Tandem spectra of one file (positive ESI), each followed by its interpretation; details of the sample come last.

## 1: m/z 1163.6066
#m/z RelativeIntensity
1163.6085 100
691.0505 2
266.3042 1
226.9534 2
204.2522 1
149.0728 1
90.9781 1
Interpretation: Composition C55H92KN6O18+; not identified further. This ion alone may not settle the call. RT 6.6 min.

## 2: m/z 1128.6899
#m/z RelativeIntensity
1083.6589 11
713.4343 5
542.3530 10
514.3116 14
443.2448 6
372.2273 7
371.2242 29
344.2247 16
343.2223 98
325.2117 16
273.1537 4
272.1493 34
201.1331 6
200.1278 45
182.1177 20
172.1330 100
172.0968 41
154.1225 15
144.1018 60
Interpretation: By mass alone: 172.1330 C9H18NO2+, 172.0968 C8H14NO3+, 154.1225 C9H16NO+, 144.1018 C7H14NO2+. RT 6.6 min.

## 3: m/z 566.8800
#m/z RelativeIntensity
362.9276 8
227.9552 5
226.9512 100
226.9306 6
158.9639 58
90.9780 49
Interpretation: Reads as inorganic or metal-containing ion. RT 6.6 min.

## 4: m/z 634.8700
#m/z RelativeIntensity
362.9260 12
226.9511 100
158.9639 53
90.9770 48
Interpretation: Reads as inorganic or metal-containing ion. RT 6.7 min.

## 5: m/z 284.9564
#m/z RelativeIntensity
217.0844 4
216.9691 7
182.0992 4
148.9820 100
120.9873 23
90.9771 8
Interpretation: Reads as inorganic or metal-containing ion. RT 6.7 min.

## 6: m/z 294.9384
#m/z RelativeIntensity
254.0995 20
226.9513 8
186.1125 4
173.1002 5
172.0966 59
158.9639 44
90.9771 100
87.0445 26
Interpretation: Reads as inorganic or metal-containing ion. RT 6.7 min.

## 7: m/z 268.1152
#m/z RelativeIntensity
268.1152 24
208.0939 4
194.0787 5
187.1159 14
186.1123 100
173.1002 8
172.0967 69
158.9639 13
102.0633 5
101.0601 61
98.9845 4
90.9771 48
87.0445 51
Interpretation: C11H19NNaO5+; most likely C11H19NO5 as [M+Na]+. No structure assigned. Likely class: Carboxylic acids and derivatives. This ion alone may not settle the call. RT 6.8 min.
Assigned peaks: 268.1152 = C11H19NNaO5+ (precursor) | 208.0939 = C9H15NNaO3+ (C2H4O2 lost) | 194.0787 = C8H13NNaO3+ (C3H6O2 lost) | 186.1123 = C9H16NO3+ (C2H3NaO2 lost) | 172.0967 = C8H14NO3+ (C3H5NaO2 lost) | 101.0601 = C5H9O2+ | 87.0445 = C4H7O2+

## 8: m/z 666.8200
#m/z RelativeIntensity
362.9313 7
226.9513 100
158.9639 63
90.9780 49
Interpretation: Reads as inorganic or metal-containing ion. RT 6.8 min.

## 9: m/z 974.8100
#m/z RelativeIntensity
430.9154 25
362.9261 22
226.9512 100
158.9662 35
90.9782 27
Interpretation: Probably not a sample metabolite as such: salt cluster ion, C14H10O24F6Na13+. RT 7.0 min.

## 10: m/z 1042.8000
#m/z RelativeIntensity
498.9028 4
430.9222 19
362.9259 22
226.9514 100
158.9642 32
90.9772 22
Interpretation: Probably not a sample metabolite as such: salt cluster ion, C15H11O26F6Na14+. RT 7.1 min.

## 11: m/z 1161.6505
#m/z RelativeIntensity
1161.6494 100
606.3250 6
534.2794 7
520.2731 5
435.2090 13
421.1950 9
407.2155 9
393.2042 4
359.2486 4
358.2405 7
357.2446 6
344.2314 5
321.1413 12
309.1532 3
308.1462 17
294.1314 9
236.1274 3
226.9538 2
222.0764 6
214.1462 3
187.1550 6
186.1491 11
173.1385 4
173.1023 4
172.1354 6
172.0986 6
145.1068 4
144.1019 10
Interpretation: C56H94N6NaO18+; most likely C56H94N6O18 as [M+Na]+. No structure assigned. This ion alone may not settle the call. RT 7.1 min.
Assigned peaks: 1161.6494 = C56H94N6NaO18+ (precursor) | 359.2486 = C25H31N2+ | 358.2405 = C25H30N2+• | 357.2446 = C12H33N6O6+ | 344.2314 = C18H31N3NaO2+ | 236.1274 = C13H18NO3+ | 226.9538 = C4N2NaO8+ | 222.0764 = C11H12NO4+ | 214.1462 = C14H18N2+• | 187.1550 = C8H19N4O+ | 186.1491 = C10H20NO2+ | 172.0986 = C11H12N2+• | 144.1019 = C7H14NO2+

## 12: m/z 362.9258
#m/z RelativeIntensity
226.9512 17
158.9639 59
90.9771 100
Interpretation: Probably not a sample metabolite as such: salt cluster ion, C5H5O10Na6+. RT 7.1 min.

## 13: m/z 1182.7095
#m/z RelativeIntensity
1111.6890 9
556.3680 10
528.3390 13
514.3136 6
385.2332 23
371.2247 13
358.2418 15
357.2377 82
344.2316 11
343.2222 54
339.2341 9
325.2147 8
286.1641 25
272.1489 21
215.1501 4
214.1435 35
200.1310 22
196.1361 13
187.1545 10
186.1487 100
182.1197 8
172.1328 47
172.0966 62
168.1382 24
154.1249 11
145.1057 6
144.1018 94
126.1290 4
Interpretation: Best ion formula, uncertain: C58H100N7O18+. RT 7.1 min.
Assigned peaks: 371.2247 = C12H31N6O7+ | 357.2377 = C18H33N2O5+ | 343.2222 = C17H31N2O5+ | 339.2341 = C12H31N6O5+ | 286.1641 = C14H24NO5+ | 272.1489 = C13H22NO5+ | 215.1501 = C9H19N4O2+ | 214.1435 = C11H20NO3+ | 200.1310 = C13H16N2+• | 186.1487 = C10H20NO2+ | 172.1328 = C9H18NO2+ | 172.0966 = C8H14NO3+ | 168.1382 = C10H18NO+ | 144.1018 = C7H14NO2+

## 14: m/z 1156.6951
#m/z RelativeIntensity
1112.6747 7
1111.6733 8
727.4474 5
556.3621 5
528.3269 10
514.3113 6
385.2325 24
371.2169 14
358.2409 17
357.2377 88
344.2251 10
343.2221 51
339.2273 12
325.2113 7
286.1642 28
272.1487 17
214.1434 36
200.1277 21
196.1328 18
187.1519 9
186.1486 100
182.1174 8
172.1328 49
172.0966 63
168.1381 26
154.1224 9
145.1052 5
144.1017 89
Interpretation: C56H98N7O18+; most likely C56H94N6O18 as [M+NH4]+. No structure assigned. RT 7.2 min.
Assigned peaks: 1112.6747 = C54H94N7O17+ (C2H4O lost) | 1111.6733 = C55H95N6O17+ (CH3NO lost) | 385.2325 = C19H33N2O6+ | 371.2169 = C18H31N2O6+ | 357.2377 = C18H33N2O5+ | 343.2221 = C17H31N2O5+ | 339.2273 = C18H31N2O4+ | 325.2113 = C17H29N2O4+ | 286.1642 = C14H24NO5+ | 272.1487 = C13H22NO5+ | 214.1434 = C11H20NO3+ | 200.1277 = C10H18NO3+ | 196.1328 = C11H18NO2+ | 186.1486 = C10H20NO2+ | 182.1174 = C10H16NO2+ | 172.1328 = C9H18NO2+ | 172.0966 = C8H14NO3+ | 168.1381 = C10H18NO+ | 154.1224 = C9H16NO+ | 144.1017 = C7H14NO2+

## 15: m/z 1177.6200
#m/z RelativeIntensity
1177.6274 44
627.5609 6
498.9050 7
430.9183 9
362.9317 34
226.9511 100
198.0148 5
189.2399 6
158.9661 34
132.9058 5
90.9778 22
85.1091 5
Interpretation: Best ion formula, uncertain: C56H94KN6O18+. This ion alone may not settle the call. RT 7.2 min.

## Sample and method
Source: Rothia sp.
MS platform: Q-Exactive
Preparation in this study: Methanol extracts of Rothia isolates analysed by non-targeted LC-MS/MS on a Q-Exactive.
Extract: methanol
Strain: isolate 4
Project: Rothia Isolates
Tags: Metabolic profile, Rothia, Valinomycin, non-targeted LC-MS/MS
